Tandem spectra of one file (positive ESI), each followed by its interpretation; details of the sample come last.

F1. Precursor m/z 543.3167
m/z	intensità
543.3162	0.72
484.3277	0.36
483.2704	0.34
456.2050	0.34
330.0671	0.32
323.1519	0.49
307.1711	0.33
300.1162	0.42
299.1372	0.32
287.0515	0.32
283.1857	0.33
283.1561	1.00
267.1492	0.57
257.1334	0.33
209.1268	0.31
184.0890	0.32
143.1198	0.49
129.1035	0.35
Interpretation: By mass alone: 143.1198 C7H15N2O+. No confident formula. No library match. RT = 144 s

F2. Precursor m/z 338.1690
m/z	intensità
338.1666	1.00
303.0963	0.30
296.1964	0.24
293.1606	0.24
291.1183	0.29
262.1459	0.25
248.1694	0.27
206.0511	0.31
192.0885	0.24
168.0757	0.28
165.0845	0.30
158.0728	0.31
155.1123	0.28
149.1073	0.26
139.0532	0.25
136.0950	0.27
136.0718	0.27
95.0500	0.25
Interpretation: Best ion formula, uncertain: C14H25N3NaO5+. This ion alone may not settle the call. RT = 117 s

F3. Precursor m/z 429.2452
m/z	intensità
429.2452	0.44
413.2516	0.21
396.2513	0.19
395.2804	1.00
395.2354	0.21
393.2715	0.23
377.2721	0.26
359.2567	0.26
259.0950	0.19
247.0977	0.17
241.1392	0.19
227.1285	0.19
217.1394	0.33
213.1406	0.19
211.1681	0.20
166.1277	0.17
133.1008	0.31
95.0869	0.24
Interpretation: Losses from the precursor: HCl to 393.2715. By mass alone: 95.0869 C7H11+. No confident formula. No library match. RT = 271 s

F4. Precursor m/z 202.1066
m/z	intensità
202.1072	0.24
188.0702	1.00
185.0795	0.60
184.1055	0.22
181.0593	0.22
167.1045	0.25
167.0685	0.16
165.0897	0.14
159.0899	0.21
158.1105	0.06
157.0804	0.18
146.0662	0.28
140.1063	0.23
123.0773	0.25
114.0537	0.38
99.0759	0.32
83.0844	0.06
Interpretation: Losses from the precursor: NH3 to 185.0795, H2O + NH3 to 167.0685. By mass alone: 83.0844 C6H11+. No confident formula. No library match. RT = 77 s

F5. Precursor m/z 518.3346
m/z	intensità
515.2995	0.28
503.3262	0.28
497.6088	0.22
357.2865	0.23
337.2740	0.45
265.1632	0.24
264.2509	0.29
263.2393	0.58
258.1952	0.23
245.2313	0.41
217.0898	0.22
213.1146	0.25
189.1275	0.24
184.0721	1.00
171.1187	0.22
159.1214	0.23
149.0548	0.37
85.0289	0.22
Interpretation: By mass alone: 85.0289 C4H5O2+. No confident formula. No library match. RT = 335 s

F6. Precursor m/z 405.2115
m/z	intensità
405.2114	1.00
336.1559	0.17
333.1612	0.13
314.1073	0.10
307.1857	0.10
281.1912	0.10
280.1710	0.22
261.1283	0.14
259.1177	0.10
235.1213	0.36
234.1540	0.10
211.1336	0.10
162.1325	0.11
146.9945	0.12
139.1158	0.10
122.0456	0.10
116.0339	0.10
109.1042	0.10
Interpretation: By mass alone: 116.0339 C4H6NO3+. No confident formula. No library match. RT = 175 s

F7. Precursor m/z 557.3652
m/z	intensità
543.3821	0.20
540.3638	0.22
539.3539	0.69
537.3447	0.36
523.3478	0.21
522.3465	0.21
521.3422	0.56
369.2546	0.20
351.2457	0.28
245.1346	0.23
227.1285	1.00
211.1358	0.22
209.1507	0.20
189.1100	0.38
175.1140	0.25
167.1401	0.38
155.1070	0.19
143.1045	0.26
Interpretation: Losses from the precursor: H2O to 539.3539, 2 H2O to 521.3422. No confident formula. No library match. RT = 293 s

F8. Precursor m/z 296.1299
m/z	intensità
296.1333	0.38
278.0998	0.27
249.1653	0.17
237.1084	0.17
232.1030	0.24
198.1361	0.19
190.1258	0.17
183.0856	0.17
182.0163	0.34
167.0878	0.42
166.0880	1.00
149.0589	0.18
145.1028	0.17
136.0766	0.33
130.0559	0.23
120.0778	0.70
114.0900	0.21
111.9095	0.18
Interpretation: Best ion formula, uncertain: C14H19N2O5+. The selected precursor is its M+1 isotope peak. RT = 118 s

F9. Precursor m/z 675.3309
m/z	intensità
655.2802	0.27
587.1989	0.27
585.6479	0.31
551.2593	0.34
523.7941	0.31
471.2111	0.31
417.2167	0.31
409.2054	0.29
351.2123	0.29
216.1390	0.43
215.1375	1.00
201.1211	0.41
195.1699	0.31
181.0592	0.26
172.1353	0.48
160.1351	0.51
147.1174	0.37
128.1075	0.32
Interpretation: By mass alone: 172.1353 C9H18NO2+, 160.1351 C8H18NO2+, 147.1174 C11H15+. No confident formula. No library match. RT = 157 s

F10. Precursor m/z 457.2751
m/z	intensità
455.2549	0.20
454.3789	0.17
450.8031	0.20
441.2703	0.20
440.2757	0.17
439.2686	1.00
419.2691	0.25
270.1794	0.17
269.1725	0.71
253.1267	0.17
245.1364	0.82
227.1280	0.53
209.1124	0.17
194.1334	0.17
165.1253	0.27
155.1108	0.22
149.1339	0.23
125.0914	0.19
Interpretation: Losses from the precursor: H2O to 439.2686. By mass alone: 149.1339 C11H17+. No confident formula. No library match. RT = 290 s

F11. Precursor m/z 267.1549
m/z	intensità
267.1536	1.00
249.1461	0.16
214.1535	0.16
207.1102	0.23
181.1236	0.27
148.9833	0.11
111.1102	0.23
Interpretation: Best ion formula, uncertain: C13H24NaO4+. This scan alone may not settle the call. RT = 535 s

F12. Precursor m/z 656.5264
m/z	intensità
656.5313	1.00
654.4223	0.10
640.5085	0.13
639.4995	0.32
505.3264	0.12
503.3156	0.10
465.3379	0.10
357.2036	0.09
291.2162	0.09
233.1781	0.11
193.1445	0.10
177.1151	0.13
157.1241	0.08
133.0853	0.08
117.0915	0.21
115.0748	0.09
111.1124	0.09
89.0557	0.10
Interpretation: Losses from the precursor: NH3 to 639.4995. By mass alone: 157.1241 C9H17O2+. No confident formula. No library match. RT = 473 s

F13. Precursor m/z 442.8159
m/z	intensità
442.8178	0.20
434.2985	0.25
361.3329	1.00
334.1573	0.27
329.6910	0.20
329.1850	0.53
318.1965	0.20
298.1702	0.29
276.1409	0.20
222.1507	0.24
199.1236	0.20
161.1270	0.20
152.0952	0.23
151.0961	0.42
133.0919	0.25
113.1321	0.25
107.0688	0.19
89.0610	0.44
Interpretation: By mass alone: 113.1321 C8H17+, 107.0688 C4H11O3+, 89.0610 C4H9O2+. Commonly read as 89.0610 (polyethylene glycol unit), though other structures fit. No confident formula. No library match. RT = 450 s

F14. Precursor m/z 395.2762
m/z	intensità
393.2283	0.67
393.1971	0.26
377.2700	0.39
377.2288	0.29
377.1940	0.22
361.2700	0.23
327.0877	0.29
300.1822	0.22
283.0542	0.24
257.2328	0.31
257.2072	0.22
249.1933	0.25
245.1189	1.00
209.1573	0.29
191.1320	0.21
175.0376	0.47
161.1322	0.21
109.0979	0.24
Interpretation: No confident formula. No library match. RT = 254 s

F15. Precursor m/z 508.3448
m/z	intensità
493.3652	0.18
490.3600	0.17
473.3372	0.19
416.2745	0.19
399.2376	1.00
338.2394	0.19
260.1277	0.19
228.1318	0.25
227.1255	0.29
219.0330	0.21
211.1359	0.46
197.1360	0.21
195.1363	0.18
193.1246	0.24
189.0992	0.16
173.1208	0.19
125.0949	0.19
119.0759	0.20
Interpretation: No confident formula. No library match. RT = 331 s

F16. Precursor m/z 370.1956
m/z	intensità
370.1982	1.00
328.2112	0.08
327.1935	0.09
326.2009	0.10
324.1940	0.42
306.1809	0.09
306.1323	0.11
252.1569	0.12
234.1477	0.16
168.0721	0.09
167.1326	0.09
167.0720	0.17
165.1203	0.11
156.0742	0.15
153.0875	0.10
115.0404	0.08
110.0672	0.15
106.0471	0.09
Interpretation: Losses from the precursor: HNCO to 327.1935, CH2O2 + H2O to 306.1809. No confident formula. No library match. RT = 132 s

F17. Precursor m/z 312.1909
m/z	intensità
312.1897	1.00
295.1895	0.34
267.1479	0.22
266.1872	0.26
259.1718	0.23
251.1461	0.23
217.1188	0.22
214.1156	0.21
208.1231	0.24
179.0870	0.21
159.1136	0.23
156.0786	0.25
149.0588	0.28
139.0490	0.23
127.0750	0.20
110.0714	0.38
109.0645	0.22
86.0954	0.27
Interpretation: Losses from the precursor: CH2O2 to 266.1872. By mass alone: 86.0954 C5H12N+. Commonly read as 86.0954 (leucine or isoleucine immonium), though other structures fit. No confident formula. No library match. RT = 85 s

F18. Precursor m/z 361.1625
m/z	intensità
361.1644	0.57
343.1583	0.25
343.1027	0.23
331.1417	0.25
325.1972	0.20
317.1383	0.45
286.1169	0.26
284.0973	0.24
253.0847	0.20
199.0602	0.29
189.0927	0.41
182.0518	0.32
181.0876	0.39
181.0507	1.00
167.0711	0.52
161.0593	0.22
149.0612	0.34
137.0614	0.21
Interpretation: Best ion formula, uncertain: C20H25O6+. RT = 176 s.
Structure candidates for C20H24O6 [M+H]+, most likely first: Dibenzo-18-crown-6, c1ccc2c(c1)OCCOCCOc1ccccc1OCCOCCO2 (0.23); not listed (0.77)
Annotated peaks: 361.1644 precursor; 343.1583 C20H23O5+ (loss of H2O); 317.1383 C18H21O5+ (loss of C2H4O); 199.0602 C9H11O5+ (loss of C11H14O); 189.0927 C12H13O2+ (loss of C8H12O4); 181.0876 C10H13O3+ (loss of C10H12O3); 181.0507 C9H9O4+ (loss of C11H16O2); 167.0711 C9H11O3+ (loss of C11H14O3); 161.0593 C10H9O2+; 149.0612 C9H9O2+; 137.0614 C8H9O2+

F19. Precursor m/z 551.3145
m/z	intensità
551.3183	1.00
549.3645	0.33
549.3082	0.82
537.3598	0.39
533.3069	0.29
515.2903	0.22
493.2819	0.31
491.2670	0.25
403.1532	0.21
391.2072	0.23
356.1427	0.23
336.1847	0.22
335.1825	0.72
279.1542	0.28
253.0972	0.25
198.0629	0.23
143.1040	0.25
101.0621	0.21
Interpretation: Losses from the precursor: H2O to 533.3069, 2 H2O to 515.2903. No confident formula. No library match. RT = 273 s

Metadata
Organism: Homo sapiens
Mass spectrometer: maXis
Time: Week 12
Material: skin swab, chest
Clinical group: healthy
Method: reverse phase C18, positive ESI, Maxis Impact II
Project: Lululemon clothes study
Repository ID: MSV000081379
